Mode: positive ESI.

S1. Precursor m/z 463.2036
217.0827 | 100 = C8H13N2O5+; 189.0879 | 72 = C7H13N2O4+; 127.0862 | 49 = C6H11N2O+; 148.0599 | 45 = C5H10NO4+; 171.0760 | 43 = C7H11N2O3+; 187.1081 | 42 = C8H15N2O3+; 175.0928 | 26; 221.1279 | 23 = C12H17N2O2+; 247.1264 | 19; 104.0536 | 18; 129.1011 | 16; 129.0645 | 15; 316.1501 | 15 = C13H22N3O6+ (loss of C5H9NO4); 84.0453 | 13 = C4H6NO+; 110.0691 | 13; 245.0739 | 12; 199.0713 | 12 = C8H11N2O4+; 100.0750 | 12 = C5H10NO+; 203.0832 | 12; 237.0927 | 11; 84.0812 | 11 = C5H10N+; 144.0673 | 11 = C9H8N2+•
Assignment: C18H31N4O10+; most likely C18H30N4O10 as [M+H]+. No structure assigned. Class: Polypeptides. (p = 0.90). tR 60 s.
Ranked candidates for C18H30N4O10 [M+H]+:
  CC(C)C(NC(=O)C(CC(=O)O)NC(=O)C(N)C(C)O)C(=O)NC(CCC(=O)O)C(=O)O (in silico), p=10%
  none of these, p=90%

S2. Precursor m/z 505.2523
309.1433 | 100 = C15H21N2O5+ (loss of C6H16N2O5); 421.2091 | 62; 239.1405 | 51 = C15H17N3+•; 171.0770 | 41 = C7H11N2O3+; 310.1463 | 39; 195.0750 | 33; 267.1332 | 33 = C13H19N2O4+; 229.1551 | 31 = C11H21N2O3+; 262.1178 | 29 = C13H16N3O3+; 469.2287 | 24 = C21H33N4O8+ (loss of 2 H2O); 422.1768 | 23 = C16H28N3O10+ (loss of C5H9N); 268.1323 | 23 = C17H18NO2+; 172.0587 | 22 = C5H8N4O3+•; 189.0861 | 21 = C7H13N2O4+; 194.1199 | 21; 183.1112 | 21; 98.0584 | 21; 196.1353 | 20; 404.1799 | 20 = C20H26N3O6+ (loss of CH11NO4); 163.0757 | 19 = C10H11O2+; 232.1264 | 19; 221.0930 | 19 = C11H13N2O3+
Assignment: Tentative composition C21H37N4O10+. A better scan would help confirm this. (p = 0.71). tR 130 s.

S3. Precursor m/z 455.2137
215.1390 | 100 = C10H19N2O3+; 244.1665 | 25 = C11H22N3O3+; 216.1410 | 12; 129.1012 | 11 = C6H13N2O+; 167.0796 | 10; 86.0962 | 10 = C5H12N+; 217.1357 | 10; 229.1540 | 7 = C11H21N2O3+; 84.0804 | 6 = C5H10N+; 84.0450 | 6 = C4H6NO+; 147.1126 | 6 = C6H15N2O2+; 288.1559 | 6 = C12H22N3O5+ (loss of C8H9NO3); 359.1260 | 6; 226.1547 | 6 = C11H20N3O2+; 143.1184 | 6 = C7H15N2O+; 185.0921 | 6 = C8H13N2O3+; 169.1338 | 5 = C9H17N2O+; 195.0799 | 5 = C14H11O+; 339.1032 | 5; 311.1081 | 5; 322.1766 | 5 = C16H24N3O4+ (loss of C4H7NO4); 352.1873 | 5 = C17H26N3O5+ (loss of C3H5NO3)
Assignment: Tentative composition C20H31N4O8+. (p = 0.84). tR 146 s.

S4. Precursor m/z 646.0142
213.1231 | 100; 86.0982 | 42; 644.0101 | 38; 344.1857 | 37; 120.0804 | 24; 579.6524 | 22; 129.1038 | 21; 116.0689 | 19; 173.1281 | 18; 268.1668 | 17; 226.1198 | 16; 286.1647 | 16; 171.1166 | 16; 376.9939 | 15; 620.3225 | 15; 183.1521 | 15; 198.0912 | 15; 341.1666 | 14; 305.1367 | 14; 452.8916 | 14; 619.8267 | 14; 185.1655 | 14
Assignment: By mass alone: 171.1166 C13H15+, 120.0804 C8H10N+. Formula: undetermined. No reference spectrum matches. tR 180 s.

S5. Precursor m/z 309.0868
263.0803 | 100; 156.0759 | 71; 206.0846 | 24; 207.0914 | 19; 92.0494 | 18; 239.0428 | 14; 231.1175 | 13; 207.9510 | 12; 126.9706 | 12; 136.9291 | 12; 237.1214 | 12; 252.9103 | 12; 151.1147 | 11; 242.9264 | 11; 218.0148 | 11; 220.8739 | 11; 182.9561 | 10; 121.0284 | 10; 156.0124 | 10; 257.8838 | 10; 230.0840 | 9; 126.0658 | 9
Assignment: C17H13N2O4+; most likely C17H12N2O4 as [M+H]+. No structure assigned. Much of the strong signal is not assigned to this ion. tR 212 s.

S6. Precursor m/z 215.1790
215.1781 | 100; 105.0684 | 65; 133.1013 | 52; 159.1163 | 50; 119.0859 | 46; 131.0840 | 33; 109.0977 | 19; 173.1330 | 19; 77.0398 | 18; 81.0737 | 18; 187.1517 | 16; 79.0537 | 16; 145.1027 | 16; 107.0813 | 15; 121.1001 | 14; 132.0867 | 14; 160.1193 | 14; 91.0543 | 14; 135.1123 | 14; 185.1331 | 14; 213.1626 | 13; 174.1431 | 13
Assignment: The ion is C16H23+. A better scan would help confirm this. tR 357 s.

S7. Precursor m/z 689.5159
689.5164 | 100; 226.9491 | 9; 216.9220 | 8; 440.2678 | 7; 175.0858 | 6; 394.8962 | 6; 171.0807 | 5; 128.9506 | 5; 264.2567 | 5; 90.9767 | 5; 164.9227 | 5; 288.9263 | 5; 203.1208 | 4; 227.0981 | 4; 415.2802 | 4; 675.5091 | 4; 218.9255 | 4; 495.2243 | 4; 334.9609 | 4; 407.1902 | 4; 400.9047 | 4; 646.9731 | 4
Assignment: Reads as inorganic or metal-containing ion. (p = 0.65). tR 380 s.

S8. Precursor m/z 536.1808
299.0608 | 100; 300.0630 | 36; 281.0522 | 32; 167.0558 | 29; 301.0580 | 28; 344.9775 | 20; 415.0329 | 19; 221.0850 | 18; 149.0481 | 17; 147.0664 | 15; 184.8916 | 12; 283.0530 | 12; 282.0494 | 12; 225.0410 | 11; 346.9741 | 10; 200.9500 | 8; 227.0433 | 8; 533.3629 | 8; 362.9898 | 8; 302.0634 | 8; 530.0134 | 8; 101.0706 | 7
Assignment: By mass alone: 101.0706 C4H9N2O+. Formula: undetermined. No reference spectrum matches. tR 400 s.

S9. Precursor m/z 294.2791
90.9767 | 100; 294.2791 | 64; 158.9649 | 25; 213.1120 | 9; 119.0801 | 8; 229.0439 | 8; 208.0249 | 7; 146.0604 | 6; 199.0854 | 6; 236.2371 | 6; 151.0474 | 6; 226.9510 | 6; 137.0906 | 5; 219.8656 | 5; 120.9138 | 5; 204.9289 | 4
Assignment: The ion is C19H36NO+. A better scan would help confirm this. Much of the strong signal is not assigned to this ion. tR 421 s.

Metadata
Source given for the study: multiple bacteria species
MS platform: maXis
Sample metadata: extract: methanol; material: bacterial culture; method: polar C18 reverse phase, positive ESI, maXis Q-ToF; time: 72 h anaerobic incubation; strain: Bacteroides sp. D2; medium: reinforced clostridial medium with bile salts
Title: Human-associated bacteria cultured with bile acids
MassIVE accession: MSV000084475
